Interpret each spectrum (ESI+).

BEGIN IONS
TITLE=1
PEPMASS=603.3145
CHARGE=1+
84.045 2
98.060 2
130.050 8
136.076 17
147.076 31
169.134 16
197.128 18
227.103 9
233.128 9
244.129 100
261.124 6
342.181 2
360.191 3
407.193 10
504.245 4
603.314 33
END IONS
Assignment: [M+H]+ of C29H42N6O8; probably CC(C)C(N)C(=O)N1CCCC1C(=O)NC(Cc1ccc(O)cc1)C(=O)N1CCCC1C(=O)NC(CCC(N)=O)C(=O)O or a near isomer. Confidence 0.78. Retention time: 109 s.
Assigned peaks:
- 603.314: C29H43N6O8+ (precursor)
- 504.245: C24H34N5O7+ (loss of C5H9NO)
- 407.193: C19H27N4O6+ (loss of C10H16N2O2)
- 261.124: C14H17N2O3+
- 244.129: C10H18N3O4+
- 233.128: C13H17N2O2+
- 227.103: C10H15N2O4+
- 197.128: C10H17N2O2+
- 169.134: C9H17N2O+
- 147.076: C5H11N2O3+
- 136.076: C8H10NO+
- 130.050: C5H8NO3+
Chance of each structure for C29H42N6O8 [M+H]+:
- CC(C)C(N)C(=O)N1CCCC1C(=O)NC(Cc1ccc(O)cc1)C(=O)N1CCCC1C(=O)NC(CCC(N)=O)C(=O)O: 78%
- something else: 22%

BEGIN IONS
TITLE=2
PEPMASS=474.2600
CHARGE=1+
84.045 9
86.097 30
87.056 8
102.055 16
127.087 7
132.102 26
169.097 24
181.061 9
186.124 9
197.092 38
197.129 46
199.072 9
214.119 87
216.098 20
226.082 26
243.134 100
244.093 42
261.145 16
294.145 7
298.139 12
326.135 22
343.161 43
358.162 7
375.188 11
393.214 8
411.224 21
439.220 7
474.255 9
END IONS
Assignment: Ranked ion formulas (unconfirmed): C25H36N3O6+, score 0.60. If right, neutral C25H35N3O6, [M+H]+. Assuming C25H36N3O6+: fragment formulas: 326.135 C14H20N3O6+, 298.139 C13H20N3O5+, 294.145 C14H20N3O4+, 261.145 C11H21N2O5+, 244.093 C9H14N3O5+, 243.134 C11H19N2O4+, 226.082 C9H12N3O4+, 216.098 C8H14N3O4+, 214.119 C9H16N3O3+, 199.072 C8H11N2O4+, 197.129 C10H17N2O2+, 197.092 C9H13N2O3+, 186.124 C8H16N3O2+, 181.061 C8H9N2O3+, 169.097 C8H13N2O2+, 132.102 C6H14NO2+, 127.087 C6H11N2O+, 102.055 C4H8NO2+, 87.056 C3H7N2O+, 86.097 C5H12N+, 84.045 C4H6NO+. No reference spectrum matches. Retention time: 105 s.

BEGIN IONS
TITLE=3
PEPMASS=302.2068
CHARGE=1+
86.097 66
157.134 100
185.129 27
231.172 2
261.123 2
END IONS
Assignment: [M+H]+ of C14H27N3O4; a weak lead is Ala-Ile-Val, CCC(C)C(NC(=O)C(C)N)C(=O)NC(C(=O)O)C(C)C or something close to it. Confidence 0.59. Retention time: 105 s.
Assigned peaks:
- 185.129: C9H17N2O2+ (loss of C5H11NO2)
- 157.134: C8H17N2O+ (loss of C6H11NO3)
- 86.097: C5H12N+
Chance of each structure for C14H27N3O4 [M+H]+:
- Ala-Ile-Val, CCC(C)C(NC(=O)C(C)N)C(=O)NC(C(=O)O)C(C)C: 59%
- Ala-Leu-Val, CC(C)CC(NC(=O)C(C)N)C(=O)NC(C(=O)O)C(C)C: 6%
- something else: 35%

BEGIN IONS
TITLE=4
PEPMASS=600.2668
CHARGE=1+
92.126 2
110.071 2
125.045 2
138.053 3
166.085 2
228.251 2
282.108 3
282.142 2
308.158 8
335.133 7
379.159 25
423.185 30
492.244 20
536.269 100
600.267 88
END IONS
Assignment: C24H43N5NaO9S+; most likely C24H43N5O9S as [M+Na]+. No structure assigned. This ion alone may not settle the call. Confidence 0.83. Retention time: 106 s.
Assigned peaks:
- 600.267: C24H43N5NaO9S+ (precursor)
- 536.269: C23H39N5NaO8+ (loss of CH4OS)

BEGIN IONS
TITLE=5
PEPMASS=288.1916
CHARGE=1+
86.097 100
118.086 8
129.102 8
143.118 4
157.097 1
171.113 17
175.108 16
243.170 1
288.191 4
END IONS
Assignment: [M+H]+ of C13H25N3O4; a weak lead is Ile-Gly-Val, CCC(C)C(N)C(=O)NCC(=O)NC(C(=O)O)C(C)C or something close to it. Class: Polypeptides. Confidence 0.57. Retention time: 107 s.
Assigned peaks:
- 288.191: C13H26N3O4+ (precursor)
- 175.108: C7H15N2O3+ (loss of C6H11NO)
- 171.113: C8H15N2O2+ (loss of C5H11NO2)
- 143.118: C7H15N2O+ (loss of C6H11NO3)
- 129.102: C6H13N2O+ (loss of C7H13NO3)
- 118.086: C5H12NO2+ (loss of C8H14N2O2)
- 86.097: C5H12N+
Chance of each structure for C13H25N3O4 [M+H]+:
- Ile-Gly-Val, CCC(C)C(N)C(=O)NCC(=O)NC(C(=O)O)C(C)C: 57%
- Leu-Gly-Val, CC(C)CC(N)C(=O)NCC(=O)NC(C(=O)O)C(C)C: 6%
- something else: 37%

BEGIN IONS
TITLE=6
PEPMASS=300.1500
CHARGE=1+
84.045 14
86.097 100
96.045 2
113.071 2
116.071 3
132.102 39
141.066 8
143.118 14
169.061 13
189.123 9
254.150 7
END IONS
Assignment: Fragments with one fitting formula: 143.118 C7H15N2O+, 141.066 C6H9N2O2+, 86.097 C5H12N+, 84.045 C4H6NO+. Commonly read as 86.097 (leucine or isoleucine immonium), though other structures fit. No formula scored well. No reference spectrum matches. Retention time: 109 s.

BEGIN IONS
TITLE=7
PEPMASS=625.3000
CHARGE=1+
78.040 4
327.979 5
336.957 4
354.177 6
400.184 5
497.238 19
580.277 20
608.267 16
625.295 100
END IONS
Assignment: [M+Na]+ of C29H42N6O8; a weak lead is CC(C)C(N)C(=O)N1CCCC1C(=O)NC(Cc1ccc(O)cc1)C(=O)N1CCCC1C(=O)NC(CCC(N)=O)C(=O)O or something close to it. Confidence 0.50. Retention time: 110 s.
Assigned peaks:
- 625.295: C29H42N6NaO8+ (precursor)
- 608.267: C29H39N5NaO8+ (loss of NH3)
- 580.277: C28H39N5NaO7+ (loss of CH3NO)
Chance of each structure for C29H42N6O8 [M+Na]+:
- CC(C)C(N)C(=O)N1CCCC1C(=O)NC(Cc1ccc(O)cc1)C(=O)N1CCCC1C(=O)NC(CCC(N)=O)C(=O)O: 19%
- something else: 81%

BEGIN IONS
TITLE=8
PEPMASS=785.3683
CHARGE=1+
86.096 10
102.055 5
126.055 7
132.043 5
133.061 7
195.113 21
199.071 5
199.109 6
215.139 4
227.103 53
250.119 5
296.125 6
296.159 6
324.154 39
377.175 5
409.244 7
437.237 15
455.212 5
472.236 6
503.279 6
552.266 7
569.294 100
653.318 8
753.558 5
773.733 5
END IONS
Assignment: C33H53N8O14+; most likely C33H52N8O14 as [M+H]+. No structure assigned. Confidence 0.79. Retention time: 109 s.
Assigned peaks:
- 472.236: C15H34N7O10+
- 250.119: C12H16N3O3+
- 227.103: C10H15N2O4+
- 215.139: C10H19N2O3+
- 199.109: C9H15N2O3+
- 199.071: C8H11N2O4+
- 195.113: C10H15N2O2+
- 133.061: C4H9N2O3+
- 126.055: C6H8NO2+
- 102.055: C4H8NO2+
- 86.096: C5H12N+

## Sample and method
Mass spectrometer: Q Exactive
This injection: medium: LB agar; run type: medium control
Title: Pseud Bac timecourse 2
